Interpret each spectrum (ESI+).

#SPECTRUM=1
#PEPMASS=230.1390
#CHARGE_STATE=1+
[83.0858, 20] [C6H11+ (*C1CCCCC1)],
[84.0446, 37] [C4H6NO+ loss of C7H14O3],
[86.0603, 3] [C4H8NO+ loss of C7H12O3],
[95.0491, 3] [C6H7O+ loss of C5H13NO3],
[102.0551, 26] [C4H8NO2+ loss of C7H12O2],
[107.0492, 3] [C7H7O+ loss of C4H13NO3],
[110.0600, 3] [C6H8NO+ loss of C5H12O3],
[126.0916, 5] [C7H12NO+ loss of C4H8O3],
[128.0706, 3] [C6H10NO2+ loss of C5H10O2],
[130.0501, 60] [C5H8NO3+ loss of C6H12O],
[130.1231, 4] [C7H16NO+ loss of C4H4O3],
[138.0551, 4],
[148.0606, 52] [C5H10NO4+ (*NC(CCC(=O)O)C(=O)O)],
[152.0708, 3] [C8H10NO2+ loss of C3H10O2],
[156.1024, 3] [C8H14NO2+ (*C(NC1CCCCC1)C(=O)O)],
[167.0710, 3] [C9H11O3+ loss of C2H9NO],
[170.0814, 4] [C8H12NO3+ loss of C3H8O],
[184.0971, 2] [C9H14NO3+ loss of C2H6O],
[184.1332, 4] [C10H18NO2+ loss of CH2O2],
[185.1293, 3],
[212.0922, 4],
[212.1259, 3],
[213.0748, 3],
[230.1377, 100] [precursor]
END
[M+H]+ of C11H19NO4, probably 2-(cyclohexylamino)pentanedioic acid, O=C(O)CCC(NC1CCCCC1)C(=O)O. Observed at 1.9 min.
Chance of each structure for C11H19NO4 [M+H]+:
2-(cyclohexylamino)pentanedioic acid, O=C(O)CCC(NC1CCCCC1)C(=O)O, p=0.72
other, p=0.28

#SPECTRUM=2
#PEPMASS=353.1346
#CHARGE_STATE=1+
[95.0494, 6] [C6H7O+],
[99.0442, 7] [C5H7O2+],
[110.0604, 7] [C6H8NO+],
[111.0442, 5] [C6H7O2+],
[124.0760, 6] [C7H10NO+],
[139.0757, 6] [C8H11O2+],
[152.0707, 8] [C8H10NO2+],
[159.0809, 6] [C11H11O+ loss of C5H10N2O6],
[183.0808, 6] [C13H11O+ loss of C3H10N2O6],
[185.0966, 6] [C13H13O+ loss of C3H8N2O6],
[187.0759, 6] [C12H11O2+ loss of C4H10N2O5],
[189.0916, 6] [C12H13O2+ loss of C4H8N2O5],
[201.0915, 8] [C13H13O2+ loss of C3H8N2O5],
[229.0872, 7],
[246.1138, 8],
[261.1213, 6],
[263.1020, 6] [C13H15N2O4+ loss of C3H6O3],
[271.1015, 7],
[272.0936, 5],
[275.1014, 7],
[289.1157, 15] [C12H19NO7+•],
[290.0998, 10],
[291.1332, 9],
[292.1205, 6],
[293.1128, 11] [C14H17N2O5+ loss of C2H4O2],
[307.1285, 21] [C15H19N2O5+ loss of CH2O2],
[308.1149, 8],
[317.1118, 24],
[318.0953, 14],
[321.1093, 7] [C15H17N2O6+ loss of CH4O],
[335.0865, 10],
[335.1240, 76] [C16H19N2O6+ loss of H2O],
[335.1616, 16],
[336.1122, 23],
[336.1527, 8],
[353.1350, 100] [precursor]
END
Best ion formula, uncertain: C16H21N2O7+. Observed at 1.9 min.

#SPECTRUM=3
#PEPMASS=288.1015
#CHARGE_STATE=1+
[86.0967, 5] [C5H12N+],
[95.0605, 14] [C5H7N2+ loss of C6H11NO4S],
[96.0683, 70],
[111.0555, 8] [C5H7N2O+ loss of C6H11NO3S],
[122.0712, 5] [C6H8N3+ loss of C5H10O4S],
[135.0554, 4] [C7H7N2O+ loss of C4H11NO3S],
[141.0479, 15] [C6H9N2S+ loss of C5H9NO4],
[151.0325, 6] [C7H7N2S+ loss of C4H11NO4],
[165.0901, 5],
[166.0740, 100] [C8H10N2O2+•],
[168.0589, 7] [C7H10N3S+ loss of C4H8O4],
[182.0928, 38] [C8H12N3O2+ loss of C3H6O2S],
[186.0697, 12] [C7H12N3OS+ loss of C4H6O3],
[192.0777, 9] [C9H10N3O2+ loss of C2H8O2S],
[207.0661, 4],
[207.1006, 5],
[224.1053, 11],
[225.1111, 7],
[228.0811, 22] [C9H14N3O2S+ loss of C2H4O2],
[228.1212, 5],
[235.0968, 8],
[246.0912, 96] [C9H16N3O3S+ loss of C2H2O],
[253.0708, 6],
[253.1072, 10],
[256.0753, 6] [C10H14N3O3S+ loss of CH4O],
[270.0955, 6],
[271.0816, 6],
[271.1177, 6],
[288.1002, 22] [precursor]
END
Ion C11H18N3O4S+, likely [M+H]+ of C11H17N3O4S; structure open. Observed at 2.0 min.

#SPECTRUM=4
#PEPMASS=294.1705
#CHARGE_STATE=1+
[83.0496, 1] [C5H7O+],
[95.0496, 1] [C6H7O+ loss of C10H17NO3],
[99.0444, 1] [C5H7O2+ loss of C11H17NO2],
[101.0597, 3] [C5H9O2+ loss of C11H15NO2],
[111.0445, 1] [C6H7O2+ loss of C10H17NO2],
[113.0597, 2] [C6H9O2+ loss of C10H15NO2],
[124.0759, 1] [C7H10NO+ loss of C9H14O3],
[125.0606, 1] [C7H9O2+ loss of C9H15NO2],
[129.0551, 1] [C6H9O3+ loss of C10H15NO],
[147.0657, 1] [C6H11O4+ loss of C10H13N],
[153.0551, 1] [C8H9O3+ loss of C8H15NO],
[164.0715, 1] [C9H10NO2+ loss of C7H14O2],
[195.0657, 1] [C10H11O4+ loss of C6H13N],
[202.0870, 1],
[204.1030, 1] [C12H14NO2+ loss of C4H10O2],
[206.0822, 1] [C11H12NO3+ loss of C5H12O],
[216.1027, 1] [C13H14NO2+ loss of C3H10O2],
[230.0826, 1],
[230.1178, 2] [C14H16NO2+ loss of C2H8O2],
[232.0979, 1] [C13H14NO3+ loss of C3H10O],
[233.1298, 1],
[234.1140, 1],
[234.1486, 3] [C14H20NO2+ loss of C2H4O2],
[248.0895, 1],
[248.1279, 2] [C14H18NO3+ loss of C2H6O],
[248.1658, 1] [C15H22NO2+ loss of CH2O2],
[249.1236, 2],
[258.1132, 2],
[258.1505, 1],
[259.1157, 1],
[266.1026, 1],
[276.0894, 2],
[276.1257, 6],
[276.1623, 2],
[277.1195, 3],
[294.1716, 100] [precursor]
END
Best ion formula, uncertain: C16H24NO4+. Observed at 2.0 min.

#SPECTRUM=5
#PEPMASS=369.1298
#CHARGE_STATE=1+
[95.0494, 11] [C6H7O+],
[99.0443, 12] [C5H7O2+],
[109.0649, 10] [C7H9O+],
[110.0604, 10] [C6H8NO+],
[111.0441, 17] [C6H7O2+],
[138.0551, 10] [C7H8NO2+],
[173.0962, 12] [C12H13O+ loss of C4H8N2O7],
[185.0968, 9] [C13H13O+ loss of C3H8N2O7],
[189.0913, 13] [C12H13O2+ loss of C4H8N2O6],
[201.0910, 11] [C13H13O2+ loss of C3H8N2O6],
[213.0911, 11] [C14H13O2+ loss of C2H8N2O6],
[215.1067, 10] [C14H15O2+ loss of C2H6N2O6],
[217.0850, 14],
[243.1031, 9],
[245.0828, 9],
[264.0865, 11] [C13H14NO5+ loss of C3H7NO3],
[287.0952, 15],
[288.0882, 10],
[290.1028, 12] [C15H16NO5+ loss of CH5NO3],
[291.0964, 13],
[305.1103, 29] [C12H19NO8+•],
[306.0984, 22] [C15H16NO6+ loss of CH5NO2],
[306.1362, 10],
[307.1302, 16] [C15H19N2O5+ loss of CH2O3],
[309.1090, 12] [C14H17N2O6+ loss of C2H4O2],
[315.0919, 10],
[323.1243, 29] [C15H19N2O6+ loss of CH2O2],
[333.1046, 34],
[333.1440, 18],
[334.0944, 26],
[334.1328, 16],
[351.1187, 100] [C16H19N2O7+ loss of H2O],
[351.1568, 37],
[352.1049, 46],
[352.1440, 31],
[369.1280, 84] [precursor]
END
Ion formula C16H21N2O8+; adduct and structure open. This scan alone may not settle the call. Observed at 2.1 min.

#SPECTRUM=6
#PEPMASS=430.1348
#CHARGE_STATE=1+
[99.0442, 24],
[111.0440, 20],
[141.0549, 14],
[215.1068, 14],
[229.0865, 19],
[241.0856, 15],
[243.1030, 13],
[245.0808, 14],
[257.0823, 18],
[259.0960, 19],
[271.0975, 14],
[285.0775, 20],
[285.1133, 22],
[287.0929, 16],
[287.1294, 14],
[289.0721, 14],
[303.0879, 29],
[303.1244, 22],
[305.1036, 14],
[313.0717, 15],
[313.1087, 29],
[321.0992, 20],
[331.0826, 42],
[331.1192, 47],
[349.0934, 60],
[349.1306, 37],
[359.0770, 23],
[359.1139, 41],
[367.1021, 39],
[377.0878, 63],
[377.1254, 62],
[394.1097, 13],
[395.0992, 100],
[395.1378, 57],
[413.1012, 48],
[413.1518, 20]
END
Ion C18H24NO11+, likely [M+NH4]+ of C18H20O11; structure open. Observed at 2.1 min.

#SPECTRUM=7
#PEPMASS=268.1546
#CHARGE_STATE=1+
[83.0491, 2] [C5H7O+ loss of C9H15NO3],
[87.0442, 1] [C4H7O2+ loss of C10H15NO2],
[95.0493, 1] [C6H7O+ loss of C8H15NO3],
[99.0442, 1] [C5H7O2+ loss of C9H15NO2],
[124.0758, 1] [C7H10NO+ loss of C7H12O3],
[125.0598, 1] [C7H9O2+ loss of C7H13NO2],
[138.0914, 1] [C8H12NO+ loss of C6H10O3],
[141.0546, 1] [C7H9O3+ loss of C7H13NO],
[152.0710, 1] [C8H10NO2+ loss of C6H12O2],
[154.0862, 1] [C8H12NO2+ loss of C6H10O2],
[157.0498, 2] [C7H9O4+ loss of C7H13N],
[162.0909, 2] [C10H12NO+ loss of C4H10O3],
[176.1071, 1] [C11H14NO+ loss of C3H8O3],
[180.1022, 1] [C10H14NO2+ loss of C4H8O2],
[190.0860, 2] [C11H12NO2+ loss of C3H10O2],
[190.1229, 2] [C12H16NO+ loss of C2H6O3],
[194.0815, 1] [C10H12NO3+ loss of C4H10O],
[204.1012, 2] [C12H14NO2+ loss of C2H8O2],
[206.1175, 1] [C12H16NO2+ loss of C2H6O2],
[208.0605, 1],
[208.0969, 2] [C11H14NO3+ loss of C3H8O],
[208.1332, 3] [C12H18NO2+ loss of C2H4O2],
[209.1288, 1],
[222.0769, 1],
[222.1124, 3] [C12H16NO3+ loss of C2H6O],
[222.1493, 2] [C13H20NO2+ loss of CH2O2],
[223.1087, 2],
[232.0971, 3],
[239.9657, 4],
[250.0703, 3],
[250.1065, 10],
[250.1462, 4],
[250.1801, 2],
[251.1029, 2],
[251.1418, 2],
[268.1551, 100] [precursor]
END
Best ion formula, uncertain: C14H22NO4+. Observed at 2.1 min.

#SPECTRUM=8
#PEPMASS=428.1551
[85.0287, 15] [C4H5O2+],
[99.0442, 14] [C5H7O2+],
[100.0759, 14],
[111.0441, 15] [C6H7O2+],
[213.0922, 19] [C14H13O2+],
[241.0871, 15],
[243.1017, 14] [C15H15O3+ loss of C4H11NO7],
[255.1026, 23] [C16H15O3+ loss of C3H11NO7],
[257.0797, 14],
[273.1122, 20] [C16H17O4+ loss of C3H9NO6],
[283.0966, 26] [C17H15O4+ loss of C2H11NO6],
[285.1125, 21] [C17H17O4+ loss of C2H9NO6],
[287.0924, 17] [C16H15O5+ loss of C3H11NO5],
[301.1079, 36] [C17H17O5+ loss of C2H9NO5],
[311.0915, 24] [C18H15O5+ loss of CH11NO5],
[311.1282, 16],
[329.0647, 17],
[329.1030, 50] [C18H17O6+ loss of CH9NO4],
[329.1397, 19],
[347.0764, 25] [C17H15O8+ loss of C2H11NO2],
[347.1139, 62] [C18H19O7+ loss of CH7NO3],
[357.0968, 28] [C19H17O7+ loss of H9NO3],
[357.1340, 16],
[365.0828, 22],
[365.1267, 30],
[375.0702, 17],
[375.1086, 83] [C19H19O8+ loss of 2 H2O + NH3],
[375.1457, 20],
[392.1012, 15],
[393.0817, 25],
[393.1211, 100],
[410.1087, 18],
[410.1530, 16],
[411.0898, 21],
[411.1363, 63],
[428.1528, 30] [precursor]
END
Ion C19H26NO10+, likely [M+NH4]+ of C19H22O10; structure open. This scan alone may not settle the call. Observed at 2.2 min.

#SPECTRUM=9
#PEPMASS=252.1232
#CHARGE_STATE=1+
[147.0638, 5],
[193.0720, 5],
[206.1171, 5] [C12H16NO2+ loss of CH2O2],
[216.1019, 6] [C13H14NO2+ loss of 2 H2O],
[234.0789, 7],
[234.1127, 100] [C13H16NO3+ loss of H2O],
[252.1235, 45] [precursor]
END
Ion C13H18NO4+, likely [M+H]+ of C13H17NO4; structure open. Observed at 2.3 min.

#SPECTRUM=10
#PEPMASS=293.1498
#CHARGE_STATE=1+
[81.0337, 1] [C5H5O+],
[83.0492, 1] [C5H7O+],
[85.0284, 1] [C4H5O2+],
[95.0493, 1] [C6H7O+ loss of C9H14N2O3],
[101.0600, 1] [C5H9O2+ loss of C10H12N2O2],
[107.0492, 1] [C7H7O+ loss of C8H14N2O3],
[109.0648, 1] [C7H9O+ loss of C8H12N2O3],
[110.0601, 1] [C6H8NO+ loss of C9H13NO3],
[111.0443, 1] [C6H7O2+ loss of C9H14N2O2],
[119.0857, 1] [C9H11+ loss of C6H10N2O4],
[121.0649, 1] [C8H9O+ loss of C7H12N2O3],
[122.0603, 1] [C7H8NO+ loss of C8H13NO3],
[124.0762, 1] [C7H10NO+ loss of C8H11NO3],
[125.0598, 1] [C7H9O2+ loss of C8H12N2O2],
[136.0761, 2] [C8H10NO+ loss of C7H11NO3],
[137.0601, 1] [C8H9O2+ loss of C7H12N2O2],
[147.0803, 1] [C10H11O+ loss of C5H10N2O3],
[154.0865, 1] [C8H12NO2+ loss of C7H9NO2],
[204.1024, 1] [C12H14NO2+ loss of C3H7NO2],
[206.1183, 2] [C12H16NO2+ loss of C3H5NO2],
[230.0815, 1] [C13H12NO3+ loss of C2H9NO],
[233.1287, 1] [C13H17N2O2+ loss of C2H4O2],
[247.1073, 2] [C13H15N2O3+ loss of C2H6O],
[247.1457, 3],
[248.0918, 1] [C13H14NO4+ loss of C2H7N],
[249.1233, 1] [C13H17N2O3+ loss of C2H4O],
[249.1606, 1] [C14H21N2O2+ loss of CO2],
[261.1242, 1] [C14H17N2O3+ loss of CH4O],
[263.1395, 1] [C14H19N2O3+ loss of CH2O],
[265.1192, 1] [C13H17N2O4+ loss of C2H4],
[275.1030, 5],
[275.1390, 11] [C15H19N2O3+ loss of H2O],
[276.0878, 2],
[276.1264, 1],
[276.2331, 2],
[293.1509, 100] [precursor]
END
Best ion formula, uncertain: C15H21N2O4+. Observed at 2.3 min.

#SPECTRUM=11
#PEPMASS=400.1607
[83.0493, 21] [C5H7O+],
[85.0286, 30] [C4H5O2+],
[97.0285, 20] [C5H5O2+],
[99.0442, 41] [C5H7O2+],
[111.0441, 28] [C6H7O2+],
[125.0599, 26] [C7H9O2+],
[201.0903, 22] [C13H13O2+ loss of C5H13NO7],
[227.1062, 19] [C15H15O2+ loss of C3H11NO7],
[229.0867, 22],
[231.1017, 21] [C14H15O3+ loss of C4H11NO6],
[255.1022, 24] [C16H15O3+ loss of C2H11NO6],
[257.0809, 19] [C15H13O4+ loss of C3H13NO5],
[257.1174, 23] [C16H17O3+ loss of C2H9NO6],
[259.0966, 22] [C15H15O4+ loss of C3H11NO5],
[273.0796, 22],
[273.1128, 36] [C16H17O4+ loss of C2H9NO5],
[283.0967, 25] [C17H15O4+ loss of CH11NO5],
[291.0875, 23] [C15H15O6+ loss of C3H11NO3],
[301.0711, 26] [C16H13O6+ loss of C2H13NO3],
[301.1075, 58] [C17H17O5+ loss of CH9NO4],
[319.0816, 44] [C16H15O7+ loss of C2H11NO2],
[319.1188, 64] [C17H19O6+ loss of CH7NO3],
[329.1024, 39] [C18H17O6+ loss of H9NO3],
[329.1396, 19],
[336.1079, 22] [C16H18NO7+ loss of C2H8O2],
[337.0934, 38],
[337.1306, 28],
[347.0764, 40],
[347.1133, 92] [C18H19O7+ loss of 2 H2O + NH3],
[347.1500, 23],
[364.0994, 22],
[365.0875, 93],
[365.1249, 100],
[382.1091, 35],
[383.0992, 51],
[383.1372, 55]
END
Ion formula C18H26NO9+; adduct and structure open. Observed at 2.3 min.

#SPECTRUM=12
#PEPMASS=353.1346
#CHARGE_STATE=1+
[85.0286, 9] [C4H5O2+],
[95.0492, 9] [C6H7O+],
[97.0649, 7] [C6H9O+],
[110.0605, 8] [C6H8NO+],
[124.0757, 10] [C7H10NO+],
[157.1016, 8] [C12H13+ loss of C4H8N2O7],
[164.0706, 7] [C9H10NO2+ loss of C7H11NO5],
[173.0946, 7],
[174.1133, 8] [C8H16NO3+ loss of C8H5NO4],
[175.1152, 11],
[185.0959, 10] [C13H13O+ loss of C3H8N2O6],
[199.1118, 7] [C14H15O+ loss of C2H6N2O6],
[201.0908, 12] [C13H13O2+ loss of C3H8N2O5],
[215.1062, 10] [C14H15O2+ loss of C2H6N2O5],
[229.0832, 7],
[243.0997, 8],
[246.1130, 10] [C14H16NO3+ loss of C2H5NO4],
[261.1262, 7],
[273.1248, 7],
[274.1069, 7] [C15H16NO4+ loss of CH5NO3],
[275.0997, 7],
[289.1174, 23],
[290.1033, 13] [C15H16NO5+ loss of CH5NO2],
[291.1344, 9] [C15H19N2O4+ loss of CH2O3],
[293.1133, 14] [C14H17N2O5+ loss of C2H4O2],
[307.1287, 24] [C15H19N2O5+ loss of CH2O2],
[308.1150, 7],
[317.1118, 25],
[317.1456, 9],
[318.0982, 14] [C16H16NO6+ loss of H2O + NH3],
[335.0856, 7],
[335.1238, 81] [C16H19N2O6+ loss of H2O],
[335.1605, 25],
[336.1076, 23] [C16H18NO7+ loss of NH3],
[336.1524, 12],
[353.1349, 100] [precursor]
END
Best ion formula, uncertain: C16H21N2O7+. Observed at 2.3 min.

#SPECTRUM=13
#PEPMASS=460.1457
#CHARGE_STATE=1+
[99.0441, 21] [C5H7O2+],
[213.0905, 17] [C14H13O2+],
[217.0872, 16],
[227.1069, 17] [C15H15O2+],
[229.0864, 18] [C14H13O3+],
[241.0870, 17] [C15H13O3+],
[243.1020, 21] [C15H15O3+],
[271.0968, 25] [C16H15O4+ loss of C3H11NO8],
[273.0768, 16],
[273.1111, 20],
[287.0921, 30] [C16H15O5+ loss of C3H11NO7],
[297.1129, 18] [C18H17O4+ loss of CH9NO8],
[299.0919, 17] [C17H15O5+ loss of C2H11NO7],
[301.0721, 16],
[301.1075, 19] [C17H17O5+ loss of C2H9NO7],
[305.1028, 22] [C16H17O6+ loss of C3H9NO6],
[315.0866, 35] [C17H15O6+ loss of C2H11NO6],
[315.1239, 25] [C18H19O5+ loss of CH7NO7],
[317.1027, 23] [C17H17O6+ loss of C2H9NO6],
[319.0812, 19] [C16H15O7+ loss of C3H11NO5],
[333.0973, 40] [C17H17O7+ loss of C2H9NO5],
[343.0814, 26] [C18H15O7+ loss of CH11NO5],
[343.1181, 38],
[351.1078, 26] [C17H19O8+ loss of C2H7NO4],
[361.0916, 66] [C18H17O8+ loss of CH9NO4],
[361.1293, 50],
[379.1029, 83] [C18H19O9+ loss of CH7NO3],
[379.1407, 18],
[389.0860, 45] [C19H17O9+ loss of H9NO3],
[389.1243, 45],
[397.1126, 42] [C18H21O10+ loss of CH5NO2],
[407.0966, 91] [C19H19O10+ loss of 2 H2O + NH3],
[407.1371, 49],
[425.1035, 100],
[425.1538, 21],
[443.1138, 41]
END
Ion C19H26NO12+, likely [M+NH4]+ of C19H22O12; structure open. This scan alone may not settle the call. Observed at 2.3 min.

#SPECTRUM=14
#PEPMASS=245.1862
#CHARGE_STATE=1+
[96.0808, 7] [C6H10N+ loss of C6H15NO3],
[100.0758, 8] [C5H10NO+ loss of C7H15NO2],
[114.0915, 91] [C6H12NO+ (*C(=O)CCCCCN)],
[132.1021, 26] [C6H14NO2+ (*NCCCCCC(=O)O)],
[227.1757, 16] [C12H23N2O2+ loss of H2O],
[228.1598, 83] [C12H22NO3+ loss of NH3],
[245.1864, 100] [precursor]
END
[M+H]+ of C12H24N2O3, probably N-(6-aminohexanoyl)-6-aminohexanoic acid, NCCCCCC(=O)NCCCCCC(=O)O. Observed at 2.4 min.
Chance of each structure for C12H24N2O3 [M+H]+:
N-(6-aminohexanoyl)-6-aminohexanoic acid, NCCCCCC(=O)NCCCCCC(=O)O, p=0.74
other, p=0.26

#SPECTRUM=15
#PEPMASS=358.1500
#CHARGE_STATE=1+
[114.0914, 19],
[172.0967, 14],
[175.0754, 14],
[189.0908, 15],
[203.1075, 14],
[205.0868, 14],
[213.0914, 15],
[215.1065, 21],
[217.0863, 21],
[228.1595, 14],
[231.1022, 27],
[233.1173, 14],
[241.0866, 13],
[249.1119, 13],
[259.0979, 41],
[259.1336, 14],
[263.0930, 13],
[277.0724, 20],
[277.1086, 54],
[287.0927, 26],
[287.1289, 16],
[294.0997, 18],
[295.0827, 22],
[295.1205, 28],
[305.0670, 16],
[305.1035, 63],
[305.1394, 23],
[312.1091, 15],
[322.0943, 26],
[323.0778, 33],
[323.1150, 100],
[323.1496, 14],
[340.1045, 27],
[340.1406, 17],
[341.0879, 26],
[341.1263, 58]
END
Ion formula C16H24NO8+; adduct and structure open. This scan alone may not settle the call. Observed at 2.4 min.

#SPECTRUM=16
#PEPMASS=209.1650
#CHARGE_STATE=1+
[79.0545, 5] [C6H7+ loss of C6H14N2O],
[81.0702, 8] [C6H9+ loss of C6H12N2O],
[85.0650, 18] [C5H9O+ loss of C7H12N2],
[89.0599, 40],
[93.0700, 4] [C7H9+ loss of C5H12N2O],
[96.0809, 64] [C6H10N+ loss of C6H11NO],
[107.0857, 4] [C8H11+ loss of C4H10N2O],
[109.1013, 100] [C8H13+ loss of C4H8N2O],
[113.1074, 22] [C6H13N2+ loss of C6H8O],
[121.0649, 4] [C8H9O+ loss of C4H12N2],
[127.1119, 31] [C8H15O+ loss of C4H6N2],
[133.0860, 14],
[135.0806, 4] [C9H11O+ loss of C3H10N2],
[163.0391, 8],
[163.0753, 5],
[173.0997, 31],
[191.0684, 4],
[191.1093, 56],
[209.1646, 53] [precursor]
END
Best ion formula, uncertain: C12H21N2O+. This scan alone may not settle the call. Observed at 2.5 min.

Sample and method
Source given for the study: environmental samples
MS platform: Q Exactive
Preparation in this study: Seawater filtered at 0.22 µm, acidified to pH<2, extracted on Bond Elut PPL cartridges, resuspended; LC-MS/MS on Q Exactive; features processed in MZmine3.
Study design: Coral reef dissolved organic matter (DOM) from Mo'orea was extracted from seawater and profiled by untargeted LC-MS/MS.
Setting: coral reef, Mo'orea
Method: Q Exactive LC-MS/MS, PPL extract
Material: seawater DOM (PPL extract)
Data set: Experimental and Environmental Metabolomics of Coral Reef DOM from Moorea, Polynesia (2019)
